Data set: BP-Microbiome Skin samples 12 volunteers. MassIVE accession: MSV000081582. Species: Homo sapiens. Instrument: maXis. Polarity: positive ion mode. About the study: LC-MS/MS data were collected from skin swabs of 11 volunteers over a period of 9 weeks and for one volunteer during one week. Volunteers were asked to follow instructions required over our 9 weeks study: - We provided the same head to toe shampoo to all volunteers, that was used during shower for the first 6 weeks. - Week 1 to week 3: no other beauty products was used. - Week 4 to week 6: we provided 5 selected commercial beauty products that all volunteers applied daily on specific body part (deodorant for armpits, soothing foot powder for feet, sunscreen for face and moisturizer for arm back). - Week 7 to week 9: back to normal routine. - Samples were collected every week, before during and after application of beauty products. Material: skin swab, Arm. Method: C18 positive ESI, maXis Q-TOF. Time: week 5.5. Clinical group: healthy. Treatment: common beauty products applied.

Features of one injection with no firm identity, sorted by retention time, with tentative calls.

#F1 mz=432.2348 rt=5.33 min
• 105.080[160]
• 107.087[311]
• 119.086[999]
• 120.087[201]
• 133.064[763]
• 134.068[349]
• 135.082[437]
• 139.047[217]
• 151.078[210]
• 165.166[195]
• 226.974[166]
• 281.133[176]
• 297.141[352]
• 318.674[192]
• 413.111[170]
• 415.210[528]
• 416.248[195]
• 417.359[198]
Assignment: Ion formula C24H34NO6+; adduct and structure open. A better scan would help confirm this. Some main peaks are unassigned, so the spectrum may be mixed.

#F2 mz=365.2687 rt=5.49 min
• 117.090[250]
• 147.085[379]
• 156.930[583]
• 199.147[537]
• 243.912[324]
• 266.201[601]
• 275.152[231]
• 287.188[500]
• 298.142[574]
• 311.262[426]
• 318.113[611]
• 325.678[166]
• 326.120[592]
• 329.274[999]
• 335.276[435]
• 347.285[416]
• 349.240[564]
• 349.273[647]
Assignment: Best ion formula, uncertain: C22H37O4+. Another ion of the same compound would help confirm this. Some main peaks are unassigned, so the spectrum may be mixed.

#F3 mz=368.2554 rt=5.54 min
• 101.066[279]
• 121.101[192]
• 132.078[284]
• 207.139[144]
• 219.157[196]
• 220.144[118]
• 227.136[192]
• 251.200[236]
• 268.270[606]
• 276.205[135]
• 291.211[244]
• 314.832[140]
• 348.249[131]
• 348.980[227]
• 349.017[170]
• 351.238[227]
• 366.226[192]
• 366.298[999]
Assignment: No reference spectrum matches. Formula: undetermined. Precursor loses HF to 348.249. By mass alone: 121.101 C9H13+.
